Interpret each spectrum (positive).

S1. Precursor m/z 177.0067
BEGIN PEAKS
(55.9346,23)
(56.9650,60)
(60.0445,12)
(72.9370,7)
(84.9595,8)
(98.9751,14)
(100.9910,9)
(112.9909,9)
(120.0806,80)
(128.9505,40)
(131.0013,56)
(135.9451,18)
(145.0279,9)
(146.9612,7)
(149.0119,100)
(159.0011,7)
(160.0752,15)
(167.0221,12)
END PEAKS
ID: Reads as calcium adduct ion (CaC4H9O5+). Elutes at 0.9 min.

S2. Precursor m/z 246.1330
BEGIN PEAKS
(69.0698,9) <C5H9+ (C6H11NO5 lost)>
(70.0651,10) <C4H8N+ (C7H12O5 lost)>
(72.0807,16) <C4H10N+ (C7H10O5 lost)>
(84.0806,59) <C5H10N+ (C6H10O5 lost)>
(85.0282,15) <C4H5O2+ (C7H15NO3 lost)>
(86.0962,22) <C5H12N+ (C6H8O5 lost)>
(87.0551,14)
(110.0234,11) <C5H4NO2+ (C6H16O3 lost)>
(113.1070,7)
(120.0806,11) <C8H10N+ (C3H10O5 lost)>
(141.1018,17)
(156.1016,12) <C8H14NO2+ (C3H6O3 lost)>
(166.0860,15) <C9H12NO2+ (C2H8O3 lost)>
(187.1083,8)
(212.0914,17) <C10H14NO4+ (CH6O lost)>
(228.1221,38) <C11H18NO4+ (H2O lost)>
(229.1176,11)
(246.1331,100) <C11H20NO5+ (precursor)>
END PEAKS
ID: The ion is C11H20NO5+. This scan alone may not settle the call. Elutes at 1.1 min.

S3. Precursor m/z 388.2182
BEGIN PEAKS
(70.0651,6) <C4H8N+>
(83.0602,38) <C4H7N2+>
(84.0442,100) <C4H6NO+>
(86.0962,39) <C5H12N+>
(101.0707,13) <C4H9N2O+>
(128.0815,27) <C5H10N3O+>
(129.0656,39) <C5H9N2O2+>
(132.1016,20) <C6H14NO2+>
(197.1281,10) <C10H17N2O2+ (C6H13N3O4 lost)>
(211.1187,10) <C9H15N4O2+ (C7H15NO4 lost)>
(212.1026,9) <C9H14N3O3+ (C7H16N2O3 lost)>
(239.1133,10) <C10H15N4O3+ (C6H15NO3 lost)>
(240.0974,44) <C10H14N3O4+ (C6H16N2O2 lost)>
(243.1333,8) <C11H19N2O4+ (C5H11N3O2 lost)>
(257.1239,9) <C10H17N4O4+ (C6H13NO2 lost)>
(354.1650,6)
(370.2074,41) <C16H28N5O5+ (H2O lost)>
(371.1916,7) <C16H27N4O6+ (NH3 lost)>
END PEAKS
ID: Tentatively Gln-Gln-Ile, CCC(C)C(NC(=O)C(CCC(N)=O)NC(=O)C(N)CCC(N)=O)C(=O)O or a related isomer (C16H29N5O6, [M+H]+). Elutes at 1.0 min.
Possible structures for C16H29N5O6 [M+H]+ (probability): Gln-Gln-Leu, CC(C)CC(NC(=O)C(CCC(N)=O)NC(=O)C(N)CCC(N)=O)C(=O)O, p=28% | Gln-Gln-Ile, CCC(C)C(NC(=O)C(CCC(N)=O)NC(=O)C(N)CCC(N)=O)C(=O)O, p=15% | other, p=57%

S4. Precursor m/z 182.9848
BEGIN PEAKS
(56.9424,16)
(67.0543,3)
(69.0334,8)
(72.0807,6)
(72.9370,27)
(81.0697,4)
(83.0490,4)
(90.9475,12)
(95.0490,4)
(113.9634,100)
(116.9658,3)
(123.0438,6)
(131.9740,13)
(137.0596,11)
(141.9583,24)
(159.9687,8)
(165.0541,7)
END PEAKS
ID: Reads as inorganic or metal-containing ion. Elutes at 1.0 min.

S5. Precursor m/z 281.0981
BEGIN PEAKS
(56.0497,72) <C3H6N+>
(61.0108,40) <C2H5S+>
(72.0807,15) <C4H10N+>
(74.0599,7) <C3H8NO+>
(84.0806,6) <C5H10N+ (C5H11NO3S2 lost)>
(86.0962,5) <C5H12N+ (C5H9NO3S2 lost)>
(88.0391,6) <C3H6NO2+ (C7H15NOS2 lost)>
(91.0540,5) <C7H7+ (C3H14N2O3S2 lost)>
(104.0526,100) <C4H10NS+ (C6H11NO3S lost)>
(120.0805,24) <C8H10N+ (C2H11NO3S2 lost)>
(132.9581,8)
(133.0315,7) <C5H9O2S+ (C5H12N2OS lost)>
(136.0755,4) <C8H10NO+ (C2H11NO2S2 lost)>
(150.0580,22) <C5H12NO2S+ (C5H9NOS lost)>
(166.0858,9) <C9H12NO2+ (CH9NOS2 lost)>
(174.9685,11)
(233.0949,7) <C9H17N2O3S+ (CH4S lost)>
(281.0974,14) <C10H21N2O3S2+ (precursor)>
END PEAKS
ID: Likely H-met-met-oh, CSCCC(N)C(=O)NC(CCSC)C(=O)O or a close isomer (C10H20N2O3S2, [M+H]+). Elutes at 1.0 min.
Possible structures for C10H20N2O3S2 [M+H]+ (probability): H-met-met-oh, CSCCC(N)C(=O)NC(CCSC)C(=O)O, p=77% | other, p=23%

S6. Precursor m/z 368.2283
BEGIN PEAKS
(60.0444,5) <C2H6NO+>
(70.0651,6) <C4H8N+>
(72.0807,17) <C4H10N+>
(83.0602,7) <C4H7N2+>
(84.0806,8) <C5H10N+>
(86.0962,6) <C5H12N+>
(93.0445,5) <C5H5N2+>
(95.0601,6) <C5H7N2+>
(110.0711,100) <C5H8N3+>
(120.0805,12) <C8H10N+>
(136.0755,6) <C8H10NO+>
(144.0803,5) <C10H10N+>
(159.1124,8) <C7H15N2O2+>
(164.1179,22) <C9H14N3+>
(207.1122,6) <C11H15N2O2+ (C6H15N3O2 lost)>
(209.1393,26) <C10H17N4O+ (C7H13NO3 lost)>
(237.1341,33) <C11H17N4O2+ (C6H13NO2 lost)>
(368.2284,22) <C17H30N5O4+ (precursor)>
END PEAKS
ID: C17H30N5O4+; most likely C17H29N5O4 as [M+H]+. No structure assigned. Elutes at 0.8 min.
Possible structures for C17H29N5O4 [M+H]+ (probability): CC(C)CC(NC(=O)C(NC(=O)C(N)Cc1cnc[nH]1)C(C)C)C(=O)O, p=12% | CCC(C)C(NC(=O)C(NC(=O)C(N)Cc1cnc[nH]1)C(C)C)C(=O)O, p=9% | other, p=79%

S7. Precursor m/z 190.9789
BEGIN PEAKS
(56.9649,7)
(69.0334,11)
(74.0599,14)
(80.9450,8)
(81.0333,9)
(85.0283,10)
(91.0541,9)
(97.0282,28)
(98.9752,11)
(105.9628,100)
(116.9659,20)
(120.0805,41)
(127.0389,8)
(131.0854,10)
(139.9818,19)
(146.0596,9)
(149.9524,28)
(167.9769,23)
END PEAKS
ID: Reads as inorganic or metal-containing ion. This scan alone may not settle the call. Elutes at 0.9 min.

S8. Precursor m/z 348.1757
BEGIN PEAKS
(60.0445,61) <C2H6NO+>
(70.0651,13) <C4H8N+>
(72.0807,9) <C4H10N+>
(74.0599,15) <C3H8NO+>
(84.0442,36) <C4H6NO+>
(84.0805,13) <C5H10N+>
(85.0282,12) <C4H5O2+>
(86.0962,52) <C5H12N+>
(87.0551,12) <C3H7N2O+>
(98.0598,15) <C5H8NO+>
(102.0548,23) <C4H8NO2+>
(126.0547,54) <C6H8NO2+>
(132.1017,21) <C6H14NO2+>
(144.0655,16) <C6H10NO3+>
(154.0496,24) <C7H8NO3+ (C7H18N2O4 lost)>
(171.0761,26) <C7H11N2O3+ (C7H15NO4 lost)>
(189.0866,75) <C7H13N2O4+ (C7H13NO3 lost)>
(217.0815,100) <C8H13N2O5+ (C6H13NO2 lost)>
END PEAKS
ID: Tentatively Ser-Glu-Ile, CCC(C)C(NC(=O)C(CCC(=O)O)NC(=O)C(N)CO)C(=O)O or a related isomer (C14H25N3O7, [M+H]+). Elutes at 1.1 min.
Possible structures for C14H25N3O7 [M+H]+ (probability): Ser-Glu-Leu, CC(C)CC(NC(=O)C(CCC(=O)O)NC(=O)C(N)CO)C(=O)O, p=24% | Ser-Glu-Ile, CCC(C)C(NC(=O)C(CCC(=O)O)NC(=O)C(N)CO)C(=O)O, p=7% | other, p=69%

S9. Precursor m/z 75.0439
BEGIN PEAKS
(56.9651,3)
(57.0337,100) <C3H5O+ (H2O lost)>
(58.0289,6)
(75.0440,25) <C3H7O2+ (precursor)>
END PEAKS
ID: C3H7O2+; most likely C3H6O2 as [M+H]+. No structure assigned. Elutes at 0.9 min.
Possible structures (probability): propionate, CCC(=O)O as [M+H]+, p=21% | Reuterin, O=CCCO as [M+H]+, p=13% | Hydroxyacetone, CC(=O)CO as [M+H]+, p=11% | Glycerol, OCC(O)CO as [M+H-H2O]+, p=5% | other, p=50%

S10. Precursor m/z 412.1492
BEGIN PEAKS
(70.0651,9) <C4H8N+>
(72.0807,5) <C4H10N+>
(84.0442,4) <C4H6NO+>
(84.0806,5) <C5H10N+>
(86.0962,6) <C5H12N+>
(110.0710,6) <C5H8N3+>
(118.0648,17) <C8H8N+>
(132.0805,5) <C9H10N+>
(144.0807,13) <C10H10N+>
(146.0598,54) <C9H8NO+>
(159.0910,7) <C10H11N2+>
(170.0597,6) <C11H8NO+>
(188.0703,100) <C11H10NO2+>
(205.0967,38) <C11H13N2O2+>
END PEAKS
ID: C21H22N3O6+; most likely C21H21N3O6 as [M+H]+. No structure assigned. Elutes at 1.0 min.
Possible structures for C21H21N3O6 [M+H]+ (probability): O=C(NC(Cc1ccc(O)cc1)C(=O)O)NC(Cc1c[nH]c2ccccc12)C(=O)O (in silico), p=14% | CC1(C(=O)O)CC(=CC=NC(Cc2c[nH]c3ccccc23)C(=O)O)C=C(C(=O)O)N1, p=3% | other, p=83%

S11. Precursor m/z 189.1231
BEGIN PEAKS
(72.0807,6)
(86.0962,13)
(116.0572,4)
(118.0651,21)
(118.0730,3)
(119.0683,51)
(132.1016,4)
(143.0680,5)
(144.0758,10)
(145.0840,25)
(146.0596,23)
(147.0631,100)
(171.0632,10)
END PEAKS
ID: The ion is C8H17N2O3+. Much of the strong signal is not assigned to this ion. Elutes at 1.1 min.

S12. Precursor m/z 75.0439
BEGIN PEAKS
(56.9650,5)
(57.0337,100) <C3H5O+ (H2O lost)>
(58.0289,6)
(75.0440,21) <C3H7O2+ (precursor)>
END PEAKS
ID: C3H7O2+; most likely C3H6O2 as [M+H]+. No structure assigned. Elutes at 1.1 min.
Possible structures (probability): propionate, CCC(=O)O as [M+H]+, p=21% | Reuterin, O=CCCO as [M+H]+, p=13% | Hydroxyacetone, CC(=O)CO as [M+H]+, p=11% | Glycerol, OCC(O)CO as [M+H-H2O]+, p=5% | other, p=50%

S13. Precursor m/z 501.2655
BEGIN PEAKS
(60.0445,10) <C2H6NO+>
(70.0651,62) <C4H8N+>
(72.0808,24) <C4H10N+>
(84.0441,8) <C4H6NO+>
(84.0805,19) <C5H10N+>
(86.0962,100) <C5H12N+>
(87.0550,8) <C3H7N2O+>
(115.0500,7) <C4H7N2O2+>
(116.0705,33) <C5H10NO2+>
(129.1020,11) <C6H13N2O+>
(157.1336,19) <C8H17N2O+>
(162.0543,16) <C9H8NO2+>
(185.1280,19) <C9H17N2O2+>
(187.1077,13) <C8H15N2O3+>
(196.0604,18)
(202.0819,11) <C7H12N3O4+>
(368.1907,13) <C16H26N5O5+ (C5H11NO3 lost)>
(386.2004,15)
END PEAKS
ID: Best ion formula, uncertain: C21H37N6O8+. Elutes at 1.0 min.

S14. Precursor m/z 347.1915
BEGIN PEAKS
(60.0445,67) <C2H6NO+>
(72.0807,21) <C4H10N+>
(74.0599,21) <C3H8NO+>
(83.0602,35) <C4H7N2+>
(84.0442,50) <C4H6NO+>
(84.0806,16) <C5H10N+>
(86.0962,100) <C5H12N+>
(101.0708,11) <C4H9N2O+>
(105.0656,33) <C3H9N2O2+>
(126.0547,22) <C6H8NO2+>
(132.1017,49) <C6H14NO2+>
(170.0921,18) <C7H12N3O2+ (C7H15NO4 lost)>
(171.0758,13) <C7H11N2O3+ (C7H16N2O3 lost)>
(181.0602,12) <C8H9N2O3+ (C6H18N2O3 lost)>
(198.0867,19) <C8H12N3O3+ (C6H15NO3 lost)>
(216.0974,56) <C8H14N3O4+ (C6H13NO2 lost)>
(329.1808,48) <C14H25N4O5+ (H2O lost)>
(330.1647,12) <C14H24N3O6+ (NH3 lost)>
END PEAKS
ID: Tentatively Ser-Gln-Ile, CCC(C)C(NC(=O)C(CCC(N)=O)NC(=O)C(N)CO)C(=O)O or a related isomer (C14H26N4O6, [M+H]+). Likely class: Carboxylic acids and derivatives. Elutes at 1.0 min.
Possible structures for C14H26N4O6 [M+H]+ (probability): Ser-Gln-Ile, CCC(C)C(NC(=O)C(CCC(N)=O)NC(=O)C(N)CO)C(=O)O, p=13% | Ser-Gln-Leu, CC(C)CC(NC(=O)C(CCC(N)=O)NC(=O)C(N)CO)C(=O)O, p=10% | other, p=77%

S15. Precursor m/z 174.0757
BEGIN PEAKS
(60.0445,22) <C2H6NO+ (C5H6O3 lost)>
(68.0495,21) <C4H6N+ (C3H6O4 lost)>
(69.0334,15) <C4H5O+ (C3H7NO3 lost)>
(84.0442,69) <C4H6NO+ (C3H6O3 lost)>
(85.0282,36) <C4H5O2+ (C3H7NO2 lost)>
(86.0057,20)
(86.0962,40) <C5H12N+ (C2O4 lost)>
(96.0442,35) <C5H6NO+ (C2H6O3 lost)>
(97.0283,20) <C5H5O2+ (C2H7NO2 lost)>
(114.0548,49) <C5H8NO2+ (C2H4O2 lost)>
(115.0387,34) <C5H7O3+ (C2H5NO lost)>
(126.0546,15) <C6H8NO2+ (CH4O2 lost)>
(128.0160,14)
(128.0703,21) <C6H10NO2+ (CH2O2 lost)>
(128.1067,43)
(146.0597,33)
(156.0651,19) <C7H10NO3+ (H2O lost)>
(174.0757,100) <C7H12NO4+ (precursor)>
END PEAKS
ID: Best ion formula, uncertain: C7H12NO4+. Elutes at 0.9 min.

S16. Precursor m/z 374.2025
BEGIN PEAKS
(70.0286,23) <C3H4NO+>
(83.0602,18) <C4H7N2+>
(84.0442,77) <C4H6NO+>
(86.0962,59) <C5H12N+>
(87.0551,90) <C3H7N2O+>
(98.0235,38) <C4H4NO2+>
(115.0500,29) <C4H7N2O2+>
(132.0765,72) <C4H10N3O2+>
(136.0390,20) <C7H6NO2+>
(181.0603,16) <C8H9N2O3+ (C7H19N3O3 lost)>
(209.0553,26)
(226.0817,47) <C9H12N3O4+ (C6H16N2O2 lost)>
(243.1085,100) <C9H15N4O4+ (C6H13NO2 lost)>
(294.1442,19) <C14H20N3O4+ (CH8N2O2 lost)>
(339.1652,25) <C15H23N4O5+ (H2O + NH3 lost)>
(340.1496,23)
(357.1758,19) <C15H25N4O6+ (NH3 lost)>
(374.2027,15) <C15H28N5O6+ (precursor)>
END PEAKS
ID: Tentatively Asn-Gln-Ile, CCC(C)C(NC(=O)C(CCC(N)=O)NC(=O)C(N)CC(N)=O)C(=O)O or a related isomer (C15H27N5O6, [M+H]+). Elutes at 0.9 min.
Possible structures for C15H27N5O6 [M+H]+ (probability): Asn-Gln-Ile, CCC(C)C(NC(=O)C(CCC(N)=O)NC(=O)C(N)CC(N)=O)C(=O)O, p=20% | Asn-Gln-Leu, CC(C)CC(NC(=O)C(CCC(N)=O)NC(=O)C(N)CC(N)=O)C(=O)O, p=11% | other, p=69%

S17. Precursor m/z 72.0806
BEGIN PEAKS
(53.0388,2)
(55.0181,2)
(55.0544,42) <C4H7+ (NH3 lost)>
(56.0496,2) <C3H6N+ (CH4 lost)>
(57.0575,11)
(72.0807,100) <C4H10N+ (precursor)>
END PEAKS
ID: The ion is C4H10N+. Possibly formed in the source. Elutes at 1.1 min.

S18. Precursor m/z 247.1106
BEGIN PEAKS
(56.0497,49) <C3H6N+ (C7H13NO3S lost)>
(61.0108,24) <C2H5S+ (C8H14N2O3 lost)>
(69.0334,4) <C4H5O+ (C6H14N2O2S lost)>
(70.0651,42) <C4H8N+ (C6H11NO3S lost)>
(72.0807,16) <C4H10N+ (C6H9NO3S lost)>
(84.0806,12) <C5H10N+ (C5H9NO3S lost)>
(85.0282,5) <C4H5O2+ (C6H14N2OS lost)>
(86.0962,30) <C5H12N+ (C5H7NO3S lost)>
(88.0391,5) <C3H6NO2+ (C7H13NOS lost)>
(104.0526,55) <C4H10NS+ (C6H9NO3 lost)>
(116.0703,100) <C5H10NO2+ (C5H9NOS lost)>
(120.0805,21) <C8H10N+ (C2H9NO3S lost)>
(132.1017,6) <C6H14NO2+ (C4H5NOS lost)>
(156.0805,5)
(199.1073,8) <C9H15N2O3+ (CH4S lost)>
(201.1232,5) <C9H17N2O3+ (CH2S lost)>
(229.1252,4)
(247.1100,36) <C10H19N2O3S+ (precursor)>
END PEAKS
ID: Likely Methionylproline, CSCCC(N)C(=O)N1CCCC1C(=O)O or a close isomer (C10H18N2O3S, [M+H]+). Elutes at 1.0 min.
Possible structures for C10H18N2O3S [M+H]+ (probability): Methionylproline, CSCCC(N)C(=O)N1CCCC1C(=O)O, p=74% | other, p=26%

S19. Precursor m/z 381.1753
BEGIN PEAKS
(60.0445,38) <C2H6NO+>
(70.0651,33) <C4H8N+>
(72.0807,40) <C4H10N+>
(74.0600,24) <C3H8NO+>
(83.0602,19) <C4H7N2+>
(84.0442,46) <C4H6NO+>
(84.0806,35) <C5H10N+>
(86.0962,46) <C5H12N+>
(102.0546,16) <C4H8NO2+>
(120.0805,100) <C8H10N+>
(126.0547,17) <C6H8NO2+>
(129.1019,21) <C6H13N2O+>
(166.0859,46) <C9H12NO2+>
(198.0872,20) <C8H12N3O3+ (C9H13NO3 lost)>
(216.0971,24) <C8H14N3O4+ (C9H11NO2 lost)>
(219.1335,19) <C9H19N2O4+ (C8H6N2O2 lost)>
(261.1439,16) <C11H21N2O5+ (C6H4N2O lost)>
(363.1651,26) <C17H23N4O5+ (H2O lost)>
END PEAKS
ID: Likely Gln-Ser-Phe, NC(=O)CCC(N)C(=O)NC(CO)C(=O)NC(Cc1ccccc1)C(=O)O or a close isomer (C17H24N4O6, [M+H]+). Elutes at 0.8 min.
Possible structures for C17H24N4O6 [M+H]+ (probability): Gln-Ser-Phe, NC(=O)CCC(N)C(=O)NC(CO)C(=O)NC(Cc1ccccc1)C(=O)O, p=75% | other, p=25%

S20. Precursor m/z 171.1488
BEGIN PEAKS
(55.0544,39) <C4H7+ (C5H12N2O lost)>
(69.0698,11) <C5H9+ (C4H10N2O lost)>
(72.0443,90) <C3H6NO+ (C6H13N lost)>
(72.0807,32) <C4H10N+ (C5H9NO lost)>
(79.0541,16) <C6H7+ (C3H12N2O lost)>
(83.0489,9) <C5H7O+ (C4H12N2 lost)>
(83.0853,31) <C6H11+ (C3H8N2O lost)>
(86.0962,13) <C5H12N+ (C4H7NO lost)>
(89.0707,81) <C3H9N2O+ (C6H10 lost)>
(97.0645,12) <C6H9O+ (C3H10N2 lost)>
(97.1010,13) <C7H13+ (C2H6N2O lost)>
(111.0438,18)
(116.9659,14)
(125.0594,16)
(125.0959,9) <C8H13O+ (CH6N2 lost)>
(142.9814,9)
(153.0546,11)
(171.1488,100) <C9H19N2O+ (precursor)>
END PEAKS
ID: C9H19N2O+; most likely C9H18N2O as [M+H]+. No structure assigned. Elutes at 1.1 min.
Possible structures for C9H18N2O [M+H]+ (probability): 3-Cyclohexyl-1,1-dimethylurea, CN(C)C(=O)NC1CCCCC1, p=34% | other, p=66%

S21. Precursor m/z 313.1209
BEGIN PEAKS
(56.0497,28) <C3H6N+>
(57.0701,5) <C4H9+>
(61.0108,15) <C2H5S+>
(70.0651,12) <C4H8N+>
(72.0806,12) <C4H10N+>
(83.0602,9) <C4H7N2+>
(84.0806,17) <C5H10N+>
(86.0963,14) <C5H12N+>
(91.0540,23) <C7H7+>
(104.0527,34) <C4H10NS+>
(110.0712,10)
(119.0490,17) <C8H7O+ (C6H14N2O3S lost)>
(120.0805,7) <C8H10N+ (C6H11NO4S lost)>
(136.0755,100) <C8H10NO+ (C6H11NO3S lost)>
(150.0582,6) <C5H12NO2S+ (C9H9NO2 lost)>
(151.0388,9) <C8H7O3+ (C6H14N2OS lost)>
(154.0969,5)
(313.1196,11) <C14H21N2O4S+ (precursor)>
END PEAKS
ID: Likely Methionyl-tyrosine, CSCCC(N)C(=O)NC(Cc1ccc(O)cc1)C(=O)O or a close isomer (C14H20N2O4S, [M+H]+). Elutes at 1.1 min.
Possible structures for C14H20N2O4S [M+H]+ (probability): Methionyl-tyrosine, CSCCC(N)C(=O)NC(Cc1ccc(O)cc1)C(=O)O, p=76% | other, p=24%

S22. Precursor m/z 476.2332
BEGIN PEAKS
(56.0496,7) <C3H6N+>
(60.0445,11) <C2H6NO+>
(70.0651,39) <C4H8N+>
(72.0806,44) <C4H10N+>
(74.0599,24) <C3H8NO+>
(84.0442,35) <C4H6NO+>
(84.0806,17) <C5H10N+>
(86.0962,100) <C5H12N+>
(102.0547,18) <C4H8NO2+>
(120.0806,6) <C8H10N+>
(129.0658,6) <C5H9N2O2+>
(129.1019,14) <C6H13N2O+>
(132.1017,12) <C6H14NO2+>
(159.0763,18) <C6H11N2O3+>
(173.1280,17) <C8H17N2O2+>
(201.1228,7) <C9H17N2O3+>
(215.1379,6) <C10H19N2O3+>
(345.1400,5) <C13H21N4O7+ (C6H13NO2 lost)>
END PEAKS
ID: C19H34N5O9+; most likely C19H33N5O9 as [M+H]+. No structure assigned. Elutes at 1.1 min.

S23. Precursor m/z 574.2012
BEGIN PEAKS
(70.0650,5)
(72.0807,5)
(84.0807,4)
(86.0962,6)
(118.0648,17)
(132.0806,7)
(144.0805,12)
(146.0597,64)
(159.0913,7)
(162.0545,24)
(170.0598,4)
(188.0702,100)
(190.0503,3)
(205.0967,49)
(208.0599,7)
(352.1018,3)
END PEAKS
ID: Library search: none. Candidate ion formulas, none certain: C27H32N3O11+, score 0.25. By mass alone: 159.0913 C10H11N2+, 144.0805 C10H10N+, 132.0806 C9H10N+, 118.0648 C8H8N+, 86.0962 C5H12N+, 72.0807 C4H10N+. Elutes at 1.0 min.

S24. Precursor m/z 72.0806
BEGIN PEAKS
(53.0388,2)
(55.0180,3)
(55.0544,47) <C4H7+ (NH3 lost)>
(56.0496,3) <C3H6N+ (CH4 lost)>
(57.0575,13)
(72.0806,100) <C4H10N+ (precursor)>
END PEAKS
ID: The ion is C4H10N+. Possibly formed in the source. Elutes at 0.9 min.

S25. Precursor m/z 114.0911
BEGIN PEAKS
(55.0544,1) <C4H7+ (C2H5NO lost)>
(68.0494,7) <C4H6N+ (C2H6O lost)>
(69.0335,1) <C4H5O+ (C2H7N lost)>
(69.0698,7) <C5H9+ (CH3NO lost)>
(70.0287,1) <C3H4NO+ (C3H8 lost)>
(71.0320,2)
(72.0443,1) <C3H6NO+ (C3H6 lost)>
(72.0808,1) <C4H10N+ (C2H2O lost)>
(72.9370,9)
(79.0541,11) <C6H7+ (H2O + NH3 lost)>
(86.0598,2) <C4H8NO+ (C2H4 lost)>
(86.0711,2)
(86.0963,1) <C5H12N+ (CO lost)>
(90.9475,2)
(96.0806,8) <C6H10N+ (H2O lost)>
(97.0110,1)
(97.0647,3) <C6H9O+ (NH3 lost)>
(114.0911,100) <C6H12NO+ (precursor)>
END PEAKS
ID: [M+H]+ of C6H11NO; best candidate, uncertain: Caprolactam, OC1=NCCCCC1. Elutes at 0.9 min.
Possible structures (probability): Caprolactam, OC1=NCCCCC1 as [M+H]+, p=53% | Aminocaproic acid, NCCCCCC(=O)O as [M+H-H2O]+, p=4% | other, p=43%

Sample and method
Organism or sample type: Mus musculus
Instrument: Q Exactive
Material: stomach tissue
Method: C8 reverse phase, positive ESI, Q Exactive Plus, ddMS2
Project: Mice GIMap Stomach Positive
Accession: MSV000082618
